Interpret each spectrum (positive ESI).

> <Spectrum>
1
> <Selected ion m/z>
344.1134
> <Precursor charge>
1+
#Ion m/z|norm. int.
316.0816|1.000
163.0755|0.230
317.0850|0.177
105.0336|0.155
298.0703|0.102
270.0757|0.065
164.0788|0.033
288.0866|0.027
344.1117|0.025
Likely formula C18H17NO6 ([M+H]+, ion C18H18NO6+). This scan alone may not settle the call. Estimated probability 0.71. Elutes at 2.6 min.
Assigned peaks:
  344.1117 = C18H18NO6+ precursor
  316.0816 = C16H14NO6+ (loss of C2H4)
  298.0703 = C16H12NO5+ (loss of C2H6O)
  270.0757 = C15H12NO4+ (loss of C3H6O2)
  163.0755 = C10H11O2+
  105.0336 = C7H5O+

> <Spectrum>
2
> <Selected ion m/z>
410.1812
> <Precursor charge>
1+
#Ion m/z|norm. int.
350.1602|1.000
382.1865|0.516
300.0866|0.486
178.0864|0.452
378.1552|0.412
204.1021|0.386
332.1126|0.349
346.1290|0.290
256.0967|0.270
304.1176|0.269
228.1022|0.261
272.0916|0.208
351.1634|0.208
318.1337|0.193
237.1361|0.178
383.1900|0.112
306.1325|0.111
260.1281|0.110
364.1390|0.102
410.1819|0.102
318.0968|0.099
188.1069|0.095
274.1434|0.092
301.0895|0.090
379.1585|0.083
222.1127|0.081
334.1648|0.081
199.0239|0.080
Likely formula C20H27NO8 ([M+H]+, ion C20H28NO8+). Estimated probability 0.85. Elutes at 2.7 min.
Assigned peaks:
  410.1819 = C20H28NO8+ precursor
  382.1865 = C19H28NO7+ (loss of CO)
  378.1552 = C19H24NO7+ (loss of CH4O)
  364.1390 = C18H22NO7+ (loss of C2H6O)
  350.1602 = C18H24NO6+ (loss of C2H4O2)
  346.1290 = C18H20NO6+ (loss of C2H8O2)
  334.1648 = C18H24NO5+ (loss of C2H4O3)
  332.1126 = C17H18NO6+ (loss of C3H10O2)
  318.1337 = C17H20NO5+ (loss of C3H8O3)
  306.1325 = C16H20NO5+
  304.1176 = C16H18NO5+
  274.1434 = C16H20NO3+
  260.1281 = C15H18NO3+
  237.1361 = C13H19NO3+•
  228.1022 = C14H14NO2+
  222.1127 = C12H16NO3+
  204.1021 = C12H14NO2+
  199.0239 = C8H7O6+
  188.1069 = C12H14NO+
  178.0864 = C10H12NO2+

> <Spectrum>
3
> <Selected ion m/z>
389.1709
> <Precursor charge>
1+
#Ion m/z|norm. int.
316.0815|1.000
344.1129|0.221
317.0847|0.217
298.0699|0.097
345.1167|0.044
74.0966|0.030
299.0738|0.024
Ion formula probably C20H25N2O6+. Estimated probability 0.55. Elutes at 2.7 min.
Assigned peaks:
  344.1129 = C18H18NO6+ (loss of C2H7N)
  316.0815 = C16H14NO6+ (loss of C4H11N)

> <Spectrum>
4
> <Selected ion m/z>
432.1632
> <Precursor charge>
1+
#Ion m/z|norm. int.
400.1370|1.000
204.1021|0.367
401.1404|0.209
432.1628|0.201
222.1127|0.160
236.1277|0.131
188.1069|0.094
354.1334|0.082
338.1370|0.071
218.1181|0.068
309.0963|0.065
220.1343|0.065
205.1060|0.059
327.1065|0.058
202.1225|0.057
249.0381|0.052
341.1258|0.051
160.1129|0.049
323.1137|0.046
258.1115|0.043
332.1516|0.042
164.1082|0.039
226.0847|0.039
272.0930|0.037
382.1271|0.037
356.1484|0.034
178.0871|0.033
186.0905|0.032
Likely formula C20H27NO8 ([M+Na]+, ion C20H27NNaO8+). This ion alone may not settle the call. Estimated probability 0.78. Elutes at 2.7 min.
Assigned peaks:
  432.1628 = C20H27NNaO8+ precursor
  400.1370 = C19H23NNaO7+ (loss of CH4O)
  332.1516 = C18H22NO5+
  323.1137 = C16H19O7+
  236.1277 = C13H18NO3+
  222.1127 = C12H16NO3+
  220.1343 = C13H18NO2+
  218.1181 = C13H16NO2+
  204.1021 = C12H14NO2+
  202.1225 = C13H16NO+
  188.1069 = C12H14NO+
  160.1129 = C11H14N+

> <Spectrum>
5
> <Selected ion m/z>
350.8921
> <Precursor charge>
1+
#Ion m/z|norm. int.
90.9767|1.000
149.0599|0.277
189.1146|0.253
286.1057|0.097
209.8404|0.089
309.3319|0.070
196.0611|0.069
Reads as inorganic or metal-containing ion. This scan alone may not settle the call. Estimated probability 0.74. Elutes at 2.7 min.

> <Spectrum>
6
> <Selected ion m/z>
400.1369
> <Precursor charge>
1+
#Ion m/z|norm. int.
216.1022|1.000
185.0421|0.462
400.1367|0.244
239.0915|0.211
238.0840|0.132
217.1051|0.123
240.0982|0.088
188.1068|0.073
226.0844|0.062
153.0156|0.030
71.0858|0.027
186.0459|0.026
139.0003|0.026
Likely formula C19H23NO7 ([M+Na]+, ion C19H23NNaO7+). Estimated probability 0.85. Elutes at 2.7 min.
Assigned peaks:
  400.1367 = C19H23NNaO7+ precursor
  240.0982 = C13H15NNaO2+
  239.0915 = C12H15O5+
  238.0840 = C13H13NNaO2+
  226.0844 = C12H13NNaO2+
  216.1022 = C13H14NO2+
  188.1068 = C12H14NO+
  185.0421 = C6H10NaO5+

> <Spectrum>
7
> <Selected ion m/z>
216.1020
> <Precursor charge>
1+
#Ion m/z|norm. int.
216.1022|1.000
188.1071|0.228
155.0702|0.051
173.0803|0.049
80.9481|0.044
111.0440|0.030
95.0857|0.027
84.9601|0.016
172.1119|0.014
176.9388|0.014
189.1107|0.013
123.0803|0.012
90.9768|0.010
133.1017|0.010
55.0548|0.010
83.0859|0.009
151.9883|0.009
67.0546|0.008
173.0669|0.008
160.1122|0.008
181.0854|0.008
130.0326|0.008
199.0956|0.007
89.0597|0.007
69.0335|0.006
Ion formula probably C13H14NO2+. Estimated probability 0.53. Elutes at 2.7 min.
Assigned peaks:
  216.1022 = C13H14NO2+ precursor
  188.1071 = C12H14NO+ (loss of CO)
  172.1119 = C12H14N+ (loss of CO2)
  133.1017 = C10H13+ (loss of C3HNO2)
  123.0803 = C8H11O+ (loss of C5H3NO)
  111.0440 = C6H7O2+
  95.0857 = C7H11+
  55.0548 = C4H7+

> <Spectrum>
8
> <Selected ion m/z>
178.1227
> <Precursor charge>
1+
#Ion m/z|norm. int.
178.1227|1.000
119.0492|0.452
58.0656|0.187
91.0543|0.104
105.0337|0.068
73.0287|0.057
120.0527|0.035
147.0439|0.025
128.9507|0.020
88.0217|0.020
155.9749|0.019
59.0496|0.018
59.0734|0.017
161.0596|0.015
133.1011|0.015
[M]+ of C11H16NO, probably trimethyl(phenacyl)azanium, C[N+](C)(C)CC(=O)c1ccccc1. Estimated probability 0.76. Elutes at 2.7 min.
Ranked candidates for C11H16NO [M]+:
  trimethyl(phenacyl)azanium, C[N+](C)(C)CC(=O)c1ccccc1, p=76%
  not listed, p=24%
Assigned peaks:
  178.1227 = C11H16NO+ precursor
  119.0492 = C8H7O+ (*CC(=O)c1ccccc1)
  105.0337 = C7H5O+ benzoyl
  91.0543 = C7H7+ (loss of C4H9NO)
  58.0656 = C3H8N+ dimethyliminium

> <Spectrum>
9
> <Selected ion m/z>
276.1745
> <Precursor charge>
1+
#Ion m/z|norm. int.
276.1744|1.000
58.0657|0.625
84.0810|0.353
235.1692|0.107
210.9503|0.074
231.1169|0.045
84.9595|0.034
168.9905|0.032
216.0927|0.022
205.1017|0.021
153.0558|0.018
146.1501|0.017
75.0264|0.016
Tentatively cyclobenzaprine, CN(C)CCC=C1c2ccccc2C=Cc2ccccc21 (C20H21N, [M+H]+). Class: Dibenzocycloheptenes. Estimated probability 0.54. Elutes at 2.7 min.
Ranked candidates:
  cyclobenzaprine, CN(C)CCC=C1c2ccccc2C=Cc2ccccc21 as [M+H]+, p=54%
  E-10-Hydroxyamitriptyline, CN(C)CCC=C1c2ccccc2CC(O)c2ccccc21 as [M+H-H2O]+, p=12%
  not listed, p=34%
Assigned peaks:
  276.1744 = C20H22N+ precursor
  231.1169 = C18H15+ (loss of C2H7N)
  84.0810 = C5H10N+
  58.0657 = C3H8N+

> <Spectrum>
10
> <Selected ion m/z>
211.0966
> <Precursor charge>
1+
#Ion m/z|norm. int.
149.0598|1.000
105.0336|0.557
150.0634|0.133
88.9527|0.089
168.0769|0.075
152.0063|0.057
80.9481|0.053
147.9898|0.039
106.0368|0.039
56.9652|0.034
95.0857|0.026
Tentatively 2-(2-Hydroxyethoxy)ethyl benzoate, O=C(OCCOCCO)c1ccccc1 (C11H14O4, [M+H]+). Class: Benzene and substituted derivatives. Estimated probability 0.61. Elutes at 2.7 min.
Ranked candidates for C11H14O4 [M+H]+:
  2-(2-Hydroxyethoxy)ethyl benzoate, O=C(OCCOCCO)c1ccccc1, p=61%
  not listed, p=39%
Assigned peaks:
  149.0598 = C9H9O2+ (loss of C2H6O2)
  105.0336 = C7H5O+

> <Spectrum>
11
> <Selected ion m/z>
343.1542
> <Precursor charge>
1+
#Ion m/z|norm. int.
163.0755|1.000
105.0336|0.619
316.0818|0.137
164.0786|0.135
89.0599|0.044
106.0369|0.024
Tentatively Di(propylene glycol) dibenzoate, CC(COCC(C)OC(=O)c1ccccc1)OC(=O)c1ccccc1 (C20H22O5, [M+H]+). Class: Benzene and substituted derivatives. Estimated probability 0.60. Elutes at 2.7 min.
Ranked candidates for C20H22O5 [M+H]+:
  Di(propylene glycol) dibenzoate, CC(COCC(C)OC(=O)c1ccccc1)OC(=O)c1ccccc1, p=60%
  2-(2-benzoyloxypropoxy)propyl benzoate, CC(COC(=O)c1ccccc1)OCC(C)OC(=O)c1ccccc1, p=11%
  3-(3-benzoyloxypropoxy)propyl benzoate, O=C(OCCCOCCCOC(=O)c1ccccc1)c1ccccc1, p=10%
  2-(1-benzoyloxypropan-2-yloxy)propyl benzoate, CC(COC(=O)c1ccccc1)OC(C)COC(=O)c1ccccc1, p=9%
  not listed, p=10%
Assigned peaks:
  163.0755 = C10H11O2+
  105.0336 = C7H5O+

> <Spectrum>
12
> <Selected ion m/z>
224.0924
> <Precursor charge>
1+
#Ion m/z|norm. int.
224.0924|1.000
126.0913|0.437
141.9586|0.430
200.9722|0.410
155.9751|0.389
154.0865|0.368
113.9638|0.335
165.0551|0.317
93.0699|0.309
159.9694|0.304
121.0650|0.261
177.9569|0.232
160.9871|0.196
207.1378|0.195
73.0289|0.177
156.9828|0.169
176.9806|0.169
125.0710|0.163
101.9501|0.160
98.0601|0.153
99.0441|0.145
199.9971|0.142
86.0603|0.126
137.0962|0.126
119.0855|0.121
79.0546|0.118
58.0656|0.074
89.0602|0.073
Ion formula probably C11H14NO4+. The call may need more than this one scan. Elutes at 2.8 min.

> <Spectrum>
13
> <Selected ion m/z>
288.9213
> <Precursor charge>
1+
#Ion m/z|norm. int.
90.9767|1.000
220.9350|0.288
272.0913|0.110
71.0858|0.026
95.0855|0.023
Reads as inorganic or metal-containing ion. Estimated probability 0.80. Elutes at 2.8 min.

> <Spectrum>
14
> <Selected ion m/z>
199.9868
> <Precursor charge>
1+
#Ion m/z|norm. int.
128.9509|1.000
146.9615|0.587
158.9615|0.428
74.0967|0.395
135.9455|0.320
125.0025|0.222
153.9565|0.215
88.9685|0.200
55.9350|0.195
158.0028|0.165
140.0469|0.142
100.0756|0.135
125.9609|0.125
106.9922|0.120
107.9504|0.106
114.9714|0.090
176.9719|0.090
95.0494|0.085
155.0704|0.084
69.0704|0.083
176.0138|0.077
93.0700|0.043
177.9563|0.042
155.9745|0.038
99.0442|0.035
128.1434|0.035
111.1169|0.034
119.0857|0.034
Reads as inorganic or metal-containing ion. Estimated probability 0.80. Elutes at 2.8 min.

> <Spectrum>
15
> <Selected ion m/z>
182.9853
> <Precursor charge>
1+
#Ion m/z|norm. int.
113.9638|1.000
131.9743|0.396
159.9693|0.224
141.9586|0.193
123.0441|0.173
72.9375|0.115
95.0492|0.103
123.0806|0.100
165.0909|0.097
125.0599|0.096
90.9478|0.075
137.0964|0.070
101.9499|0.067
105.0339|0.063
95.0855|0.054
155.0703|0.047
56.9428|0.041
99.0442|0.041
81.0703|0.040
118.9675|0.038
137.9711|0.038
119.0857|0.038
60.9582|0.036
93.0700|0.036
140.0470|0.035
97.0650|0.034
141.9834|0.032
Probably not a sample metabolite as such: iron adduct ion, FeC5H7N2O2+. This scan alone may not settle the call. Estimated probability 0.92. Elutes at 2.8 min.

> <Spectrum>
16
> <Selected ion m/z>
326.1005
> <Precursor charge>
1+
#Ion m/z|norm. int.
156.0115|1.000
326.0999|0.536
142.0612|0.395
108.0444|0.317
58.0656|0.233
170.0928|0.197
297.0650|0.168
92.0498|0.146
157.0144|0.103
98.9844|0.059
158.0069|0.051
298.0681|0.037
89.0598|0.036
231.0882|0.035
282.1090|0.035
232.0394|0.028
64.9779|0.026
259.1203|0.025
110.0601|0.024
Likely formula C16H17NO5 ([M+Na]+, ion C16H17NNaO5+). This ion alone may not settle the call. Estimated probability 0.84. Elutes at 2.8 min.
Assigned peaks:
  326.0999 = C16H17NNaO5+ precursor
  170.0928 = C10H13NNa+
  158.0069 = C3H5NNaO5+
  108.0444 = C6H6NO+
  92.0498 = C6H6N+
  58.0656 = C3H8N+

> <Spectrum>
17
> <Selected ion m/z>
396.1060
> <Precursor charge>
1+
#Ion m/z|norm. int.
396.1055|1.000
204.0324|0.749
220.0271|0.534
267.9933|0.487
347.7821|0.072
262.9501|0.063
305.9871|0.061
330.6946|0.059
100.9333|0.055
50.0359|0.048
Ion formula probably C19H19NNaO7+. This ion alone may not settle the call. Elutes at 2.8 min.

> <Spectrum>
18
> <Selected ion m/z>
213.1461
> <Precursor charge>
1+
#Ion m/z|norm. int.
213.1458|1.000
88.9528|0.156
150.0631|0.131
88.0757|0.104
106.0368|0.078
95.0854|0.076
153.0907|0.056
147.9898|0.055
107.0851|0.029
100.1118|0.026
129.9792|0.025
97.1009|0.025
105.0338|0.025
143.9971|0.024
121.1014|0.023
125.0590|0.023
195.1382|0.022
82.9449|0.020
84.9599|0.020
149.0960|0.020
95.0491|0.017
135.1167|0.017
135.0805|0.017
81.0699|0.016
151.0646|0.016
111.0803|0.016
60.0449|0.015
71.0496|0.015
The ion is C10H22NaO3+. This ion alone may not settle the call. Elutes at 2.9 min.

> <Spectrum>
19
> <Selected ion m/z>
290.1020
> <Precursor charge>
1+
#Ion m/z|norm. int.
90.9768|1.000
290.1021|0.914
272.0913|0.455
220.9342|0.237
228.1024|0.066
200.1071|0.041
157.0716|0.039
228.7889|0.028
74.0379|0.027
Ion formula probably C15H16NO5+. This ion alone may not settle the call. Elutes at 2.9 min.

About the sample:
Species: Homo sapiens
Acquired on: Q Exactive
Extract: ethanol-water (9:1)
Method: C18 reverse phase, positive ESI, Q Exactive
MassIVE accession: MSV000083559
